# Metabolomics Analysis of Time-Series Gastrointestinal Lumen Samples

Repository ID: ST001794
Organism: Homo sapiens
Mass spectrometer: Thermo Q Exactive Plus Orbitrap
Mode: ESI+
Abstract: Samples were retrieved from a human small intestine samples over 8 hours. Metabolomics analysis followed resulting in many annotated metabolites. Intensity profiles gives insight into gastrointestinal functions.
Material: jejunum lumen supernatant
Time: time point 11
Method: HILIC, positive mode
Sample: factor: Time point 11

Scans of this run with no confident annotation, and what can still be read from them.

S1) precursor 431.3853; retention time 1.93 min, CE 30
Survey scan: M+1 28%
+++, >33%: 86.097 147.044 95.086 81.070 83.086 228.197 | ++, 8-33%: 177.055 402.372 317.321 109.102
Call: Tentative composition C24H51N2O4+. This scan alone may not settle the call.
Peak formulas, by exact mass: m/z 81.070 C6H9+ | m/z 83.086 C6H11+ | m/z 86.097 C5H12N+ | m/z 95.086 C7H11+ | m/z 109.102 C8H13+ | m/z 228.197 C13H26NO2+ | m/z 317.321 C23H41+

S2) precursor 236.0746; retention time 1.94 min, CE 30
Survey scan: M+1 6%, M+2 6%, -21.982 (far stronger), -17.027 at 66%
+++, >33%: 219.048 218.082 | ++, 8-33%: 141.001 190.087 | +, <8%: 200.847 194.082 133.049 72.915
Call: Likely Diphenylsulfone, O=S(=O)(c1ccccc1)c1ccccc1 (C12H10O2S, [M+NH4]+).
Ranked candidates for C12H10O2S [M+NH4]+: Diphenylsulfone, O=S(=O)(c1ccccc1)c1ccccc1: 0.89 | not listed: 0.11
Peak formulas, by exact mass: m/z 141.001 C6H5O2S+ (loss of C6H9N) | m/z 190.087 C11H12NO2+ (loss of CH2S) | m/z 219.048 C12H11O2S+ (loss of NH3)

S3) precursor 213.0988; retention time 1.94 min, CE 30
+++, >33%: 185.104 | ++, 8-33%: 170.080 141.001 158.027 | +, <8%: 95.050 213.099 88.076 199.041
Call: Neutral losses: CO to 185.104. Low-mass fragments fit 95.050 C6H7O+.
